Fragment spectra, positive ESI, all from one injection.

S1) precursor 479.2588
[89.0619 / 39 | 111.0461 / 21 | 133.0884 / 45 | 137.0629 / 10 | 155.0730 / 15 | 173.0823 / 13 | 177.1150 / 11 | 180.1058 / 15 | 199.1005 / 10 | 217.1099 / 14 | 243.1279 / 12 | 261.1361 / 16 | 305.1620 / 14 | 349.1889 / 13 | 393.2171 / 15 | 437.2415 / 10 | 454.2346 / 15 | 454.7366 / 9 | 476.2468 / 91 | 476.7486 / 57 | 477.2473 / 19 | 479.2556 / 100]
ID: No confident match or formula. Retention 4.0 min.

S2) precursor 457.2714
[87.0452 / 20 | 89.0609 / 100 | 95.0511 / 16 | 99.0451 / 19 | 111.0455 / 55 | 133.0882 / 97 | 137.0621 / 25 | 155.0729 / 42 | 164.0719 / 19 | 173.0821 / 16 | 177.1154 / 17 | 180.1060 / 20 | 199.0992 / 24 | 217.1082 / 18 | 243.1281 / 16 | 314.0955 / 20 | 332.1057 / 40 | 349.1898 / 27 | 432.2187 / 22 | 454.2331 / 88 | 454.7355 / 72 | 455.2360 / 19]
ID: Fragments with one fitting formula: 99.0451 C5H7O2+, 89.0609 C4H9O2+, 87.0452 C4H7O2+. Retention 4.0 min.

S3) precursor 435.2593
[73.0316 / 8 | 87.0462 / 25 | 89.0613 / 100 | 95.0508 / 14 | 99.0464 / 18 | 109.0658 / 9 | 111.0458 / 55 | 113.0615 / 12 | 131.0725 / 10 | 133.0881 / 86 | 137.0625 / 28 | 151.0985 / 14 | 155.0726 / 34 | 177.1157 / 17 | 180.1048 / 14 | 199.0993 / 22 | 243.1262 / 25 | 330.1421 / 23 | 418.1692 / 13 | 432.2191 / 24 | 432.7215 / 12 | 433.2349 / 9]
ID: Fragments with one fitting formula: 109.0658 C7H9O+. Retention 4.0 min.

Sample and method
Organism or sample type: Homo sapiens
Instrument: maXis
Preparation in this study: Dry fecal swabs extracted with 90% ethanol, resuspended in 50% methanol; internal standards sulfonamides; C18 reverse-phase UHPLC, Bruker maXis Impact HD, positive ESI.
Material: feces (swab extract)
Method: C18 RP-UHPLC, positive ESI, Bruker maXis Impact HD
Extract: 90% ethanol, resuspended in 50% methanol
Study: feeding study
MassIVE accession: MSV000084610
